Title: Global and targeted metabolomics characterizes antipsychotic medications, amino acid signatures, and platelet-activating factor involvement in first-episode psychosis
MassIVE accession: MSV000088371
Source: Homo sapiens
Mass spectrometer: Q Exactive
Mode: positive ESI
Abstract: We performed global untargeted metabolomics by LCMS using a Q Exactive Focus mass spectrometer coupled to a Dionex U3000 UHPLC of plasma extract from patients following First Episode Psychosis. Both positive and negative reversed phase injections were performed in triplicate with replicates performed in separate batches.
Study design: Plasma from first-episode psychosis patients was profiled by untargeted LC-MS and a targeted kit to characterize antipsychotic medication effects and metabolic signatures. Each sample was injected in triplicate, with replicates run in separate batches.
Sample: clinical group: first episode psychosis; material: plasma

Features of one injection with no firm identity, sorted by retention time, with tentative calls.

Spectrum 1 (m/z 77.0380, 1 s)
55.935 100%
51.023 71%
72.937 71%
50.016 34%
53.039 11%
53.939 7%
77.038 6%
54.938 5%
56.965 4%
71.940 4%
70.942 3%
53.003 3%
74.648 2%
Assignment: Composition C6H5+; not identified further. May be an in-source fragment. Some main peaks are unassigned, so the spectrum may be mixed.

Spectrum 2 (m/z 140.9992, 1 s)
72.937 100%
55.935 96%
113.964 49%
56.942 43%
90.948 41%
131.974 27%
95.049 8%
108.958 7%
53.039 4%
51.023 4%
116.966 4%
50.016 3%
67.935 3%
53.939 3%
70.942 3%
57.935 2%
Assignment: Composition C6H5O2S+; not identified further. Some main peaks are unassigned, so the spectrum may be mixed.

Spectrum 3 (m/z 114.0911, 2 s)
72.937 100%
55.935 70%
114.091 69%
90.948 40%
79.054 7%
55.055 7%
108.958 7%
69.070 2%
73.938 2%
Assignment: Composition C6H12NO+; not identified further. A better scan would help confirm this. Some main peaks are unassigned, so the spectrum may be mixed.
